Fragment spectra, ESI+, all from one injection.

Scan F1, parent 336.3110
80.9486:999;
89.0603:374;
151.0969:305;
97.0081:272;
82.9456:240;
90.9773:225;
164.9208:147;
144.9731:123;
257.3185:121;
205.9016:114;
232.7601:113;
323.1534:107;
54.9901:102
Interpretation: Tentative composition C18H42NO4+. A better scan would help confirm this. Much of the strong signal is not assigned to this ion. The spectrum may be mixed. RT = 98 s CE 27.5.

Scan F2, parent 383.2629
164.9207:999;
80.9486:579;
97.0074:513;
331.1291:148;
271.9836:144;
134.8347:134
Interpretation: Tentative composition C21H36NO5+. The selected precursor is its M+1 isotope peak. RT = 94 s CE 27.5.

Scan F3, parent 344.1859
91.0548:999 [C7H7+];
149.0239:583 [C8H5O3+ (loss of C12H21NO)];
97.0078:343;
327.0791:343;
89.0604:312;
80.9486:298;
133.0863:297;
82.9456:130;
154.9696:128;
149.1179:117 [C7H17O3+ (loss of C13H9NO)];
252.8943:116;
318.3917:113;
287.0334:109;
216.2005:107;
243.9480:105;
248.1431:101 [C18H18N+ (loss of C2H8O4)];
58.0331:99;
55.0742:82
Interpretation: Tentative composition C20H26NO4+. A better scan would help confirm this. Confidence 0.85. RT = 99 s CE 27.5.

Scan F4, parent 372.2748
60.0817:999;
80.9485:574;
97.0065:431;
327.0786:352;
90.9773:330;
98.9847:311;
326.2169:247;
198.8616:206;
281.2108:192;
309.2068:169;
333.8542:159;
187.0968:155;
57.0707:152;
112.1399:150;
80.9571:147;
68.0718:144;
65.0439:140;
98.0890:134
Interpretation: Tentative composition C20H38NO5+. Much of the strong signal is not assigned to this ion. The spectrum may be mixed. RT = 97 s CE 27.5.

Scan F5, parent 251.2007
59.0500:999 [C3H7O+ (loss of C13H20O)];
101.0966:303 [C6H13O+ (loss of C10H14O)];
251.2009:265 [C16H27O2+ (precursor)];
233.1906:249 [C16H25O+ (loss of H2O)];
98.9847:245;
137.0964:214 [C9H13O+ (loss of C7H14O)];
117.0914:214 [C6H13O2+ (loss of C10H14)];
80.9485:90;
191.1434:76 [C13H19O+ (loss of C3H8O)];
95.0861:70 [C7H11+ (loss of C9H16O2)];
57.0707:58 [C4H9+ (loss of C12H18O2)];
57.0343:57 [C3H5O+ (loss of C13H22O)];
83.0862:55 [C6H11+ (loss of C10H16O2)];
215.1798:54 [C16H23+ (loss of 2 H2O)];
97.0068:51;
153.0700:51;
89.0603:51;
159.0418:51;
155.1071:46 [C9H15O2+ (loss of C7H12)];
177.1277:44 [C12H17O+ (loss of C4H10O)];
175.1486:40 [C13H19+ (loss of C3H8O2)];
75.0447:38
Interpretation: C16H27O2+; most likely C16H26O2 as [M+H]+. No structure assigned. Confidence 0.74. The spectrum may be mixed. RT = 100 s CE 27.5.
Structure candidates for C16H26O2 [M+H]+, most likely first: Sclareolide, CC1(C)CCCC2(C)C1CCC1(C)OC(=O)CC12 (6%); CC1(C)OC2(O)C3CCCCC3C3CCC1C32C (4%); none of these (90%)

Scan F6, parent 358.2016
91.0549:999 [C7H7+];
149.0237:550 [C8H5O3+];
97.0074:145;
164.9211:125;
215.0836:115;
191.0702:99 [C11H11O3+ (loss of C10H17NO)];
80.9486:69;
209.0812:60 [C11H13O4+ (loss of C10H15N)];
231.0795:50;
192.1337:45;
176.8017:41;
196.8513:40;
104.1350:39
Interpretation: Tentative composition C21H28NO4+. A better scan would help confirm this. Confidence 0.82. RT = 103 s CE 27.5.

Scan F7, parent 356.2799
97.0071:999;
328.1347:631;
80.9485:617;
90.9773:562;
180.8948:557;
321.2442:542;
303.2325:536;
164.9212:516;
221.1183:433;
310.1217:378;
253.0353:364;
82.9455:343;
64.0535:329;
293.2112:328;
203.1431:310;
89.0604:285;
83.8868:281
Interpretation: Tentative composition C20H38NO4+. A better scan would help confirm this. The spectrum may be mixed. RT = 102 s CE 27.5.

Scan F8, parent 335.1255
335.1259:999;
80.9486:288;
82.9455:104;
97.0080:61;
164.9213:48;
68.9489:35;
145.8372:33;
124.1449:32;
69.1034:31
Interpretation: Tentative composition C19H20NaO4+. Another ion of the same compound would help confirm this. RT = 96 s CE 27.5.

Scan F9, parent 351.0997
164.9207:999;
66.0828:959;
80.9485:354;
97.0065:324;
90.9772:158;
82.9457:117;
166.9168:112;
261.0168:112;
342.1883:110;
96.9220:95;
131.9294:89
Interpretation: The ion is C19H20KO4+. Another ion of the same compound would help confirm this. Much of the strong signal is not assigned to this ion. RT = 99 s CE 27.5.

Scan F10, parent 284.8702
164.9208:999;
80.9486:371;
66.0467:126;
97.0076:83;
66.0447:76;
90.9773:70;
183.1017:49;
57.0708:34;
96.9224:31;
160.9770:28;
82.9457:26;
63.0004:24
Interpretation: Likely inorganic or metal-containing ion. Confidence 0.65. The spectrum may be mixed. RT = 100 s CE 27.5.

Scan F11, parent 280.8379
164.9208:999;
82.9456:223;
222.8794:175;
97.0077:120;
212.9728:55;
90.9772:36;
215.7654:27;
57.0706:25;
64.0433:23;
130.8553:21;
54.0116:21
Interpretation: Likely inorganic or metal-containing ion. Confidence 0.80. The spectrum may be mixed. RT = 100 s CE 27.5.

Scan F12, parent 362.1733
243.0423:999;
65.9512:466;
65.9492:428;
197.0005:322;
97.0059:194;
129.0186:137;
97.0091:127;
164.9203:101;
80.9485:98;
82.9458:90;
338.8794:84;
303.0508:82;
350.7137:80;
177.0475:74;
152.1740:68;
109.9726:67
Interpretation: Tentative composition C18H29KNO4+. Another ion of the same compound would help confirm this. Much of the strong signal is not assigned to this ion. RT = 94 s CE 27.5.

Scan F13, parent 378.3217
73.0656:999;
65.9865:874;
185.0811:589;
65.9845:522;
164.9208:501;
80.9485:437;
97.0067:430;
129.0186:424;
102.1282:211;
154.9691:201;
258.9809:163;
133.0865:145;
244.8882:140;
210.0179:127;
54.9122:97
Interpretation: Tentative composition C20H44NO5+. The call may need more than this one scan. Much of the strong signal is not assigned to this ion. The spectrum may be mixed. RT = 97 s CE 27.5.

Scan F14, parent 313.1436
91.0549:999 [C7H7+];
149.0236:303 [C8H5O3+ (loss of C11H16O)];
209.0812:57 [C11H13O4+ (loss of C8H8)];
191.0706:42 [C11H11O3+ (loss of C8H10O)];
59.0500:38
Interpretation: Likely Benzyl butyl phthalate, CCCCOC(=O)c1ccccc1C(=O)OCc1ccccc1 or a close isomer (C19H20O4, [M+H]+). Likely class: Benzene and substituted derivatives. Confidence 0.83. RT = 101 s CE 27.5.
Structure candidates for C19H20O4 [M+H]+, most likely first: Benzyl butyl phthalate, CCCCOC(=O)c1ccccc1C(=O)OCc1ccccc1 (83%); none of these (17%)

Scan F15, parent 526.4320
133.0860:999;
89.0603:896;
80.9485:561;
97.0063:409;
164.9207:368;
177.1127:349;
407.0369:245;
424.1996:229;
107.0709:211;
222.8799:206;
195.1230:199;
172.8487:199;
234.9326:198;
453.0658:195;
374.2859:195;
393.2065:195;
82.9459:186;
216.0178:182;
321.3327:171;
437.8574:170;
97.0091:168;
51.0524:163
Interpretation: The ion is C27H60NO8+. A better scan would help confirm this. Much of the strong signal is not assigned to this ion. RT = 100 s CE 27.5.

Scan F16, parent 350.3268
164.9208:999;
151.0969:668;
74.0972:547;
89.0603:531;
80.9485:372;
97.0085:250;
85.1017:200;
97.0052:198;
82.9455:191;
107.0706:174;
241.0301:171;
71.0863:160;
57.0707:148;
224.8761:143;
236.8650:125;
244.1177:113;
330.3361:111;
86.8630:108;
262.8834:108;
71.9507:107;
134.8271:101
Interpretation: Tentative composition C19H44NO4+. Much of the strong signal is not assigned to this ion. The spectrum may be mixed. RT = 95 s CE 27.5.

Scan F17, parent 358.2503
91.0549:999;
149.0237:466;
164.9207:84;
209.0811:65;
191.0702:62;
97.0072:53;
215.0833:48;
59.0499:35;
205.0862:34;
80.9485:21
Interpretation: Formula candidates: C19H37NO3P+ 0.09. By mass alone: 91.0549 C7H7+. The spectrum may be mixed. RT = 101 s CE 27.5.

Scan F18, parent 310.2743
101.0603:999 [C5H9O2+];
164.9209:355;
80.9485:327;
59.0500:205 [C3H7O+];
97.0084:147;
82.9456:140;
117.0915:128 [C6H13O2+ (loss of C13H23N)];
128.0784:113;
308.7741:104;
193.0596:103;
179.1751:92;
58.9465:88;
93.8983:85
Interpretation: Tentative composition C19H36NO2+. Confidence 0.59. The spectrum may be mixed. RT = 97 s CE 27.5.

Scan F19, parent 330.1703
91.0549:999 [C7H7+];
105.0705:418 [C8H9+];
149.0237:394 [C8H5O3+ (loss of C11H19NO)];
98.9849:353;
215.0834:331;
284.1445:229;
80.9486:212;
312.1384:206;
97.0087:119;
275.1406:72;
186.2219:68;
85.0288:65 [C4H5O2+];
159.0418:61;
98.9876:57;
57.0133:54
Interpretation: Tentatively Benzyl butyl phthalate, CCCCOC(=O)c1ccccc1C(=O)OCc1ccccc1 or a related isomer (C19H20O4, [M+NH4]+). Another ion of the same compound would help confirm this. Confidence 0.55. The spectrum may be mixed. RT = 99 s CE 27.5.

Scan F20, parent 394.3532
80.9486:999;
195.1232:864 [C8H19O5+ (loss of C13H29N)];
89.0604:763;
133.0863:608;
97.0068:532;
82.9456:246;
151.0969:138 [C6H15O4+];
177.1125:130;
119.0671:114;
296.7910:114;
261.0198:113;
156.9772:108;
235.9940:107;
248.1432:107;
149.1169:98 [C7H17O3+];
70.0458:97;
122.0079:97
Interpretation: C21H48NO5+; most likely C21H44O5 as [M+NH4]+. No structure assigned. Likely class: Organooxygen compounds. Confidence 0.90. RT = 96 s CE 27.5.
Structure candidates for C21H44O5 [M+NH4]+, most likely first: 2-[2-[2-(2-tridecoxyethoxy)ethoxy]ethoxy]ethanol, CCCCCCCCCCCCCOCCOCCOCCOCCO (23%); CCCCCCCCCCCC(C)OCCOCCOCCOCCO (in silico) (4%); none of these (73%)

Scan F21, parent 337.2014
57.0707:999 [C4H9+];
80.9485:492;
207.1019:359 [C12H15O3+ (loss of C7H14O2)];
231.1385:325 [C15H19O2+ (loss of C4H10O3)];
291.1591:243 [C17H23O4+ (loss of C2H6O)];
253.1437:198 [C14H21O4+ (loss of C5H8O)];
197.0813:153 [C10H13O4+ (loss of C9H16O)];
97.0070:133;
249.1491:102 [C15H21O3+ (loss of C4H8O2)];
263.1644:87 [C16H23O3+ (loss of C3H6O2)];
235.0964:83 [C13H15O4+ (loss of C6H14O)];
82.9456:80;
90.9772:59;
131.8239:51;
101.0237:48 [C4H5O3+];
189.1271:46 [C13H17O+ (loss of C6H12O4)];
334.1031:45;
130.1653:42;
205.9068:41;
253.8968:39;
104.9677:37
Interpretation: Tentative composition C19H29O5+. Confidence 0.64. RT = 94 s CE 27.5.

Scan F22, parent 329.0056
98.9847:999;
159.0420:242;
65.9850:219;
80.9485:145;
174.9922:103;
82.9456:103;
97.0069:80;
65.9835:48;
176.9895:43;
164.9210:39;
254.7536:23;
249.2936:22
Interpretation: Tentative composition C9H19Cl3O4P+. The selected precursor is its M+2 isotope peak. RT = 94 s CE 27.5.

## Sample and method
MS platform: Thermo Q Exactive Orbitrap
Sample: run type: blank; method: hexane phase; reversed phase C18; positive mode
Study: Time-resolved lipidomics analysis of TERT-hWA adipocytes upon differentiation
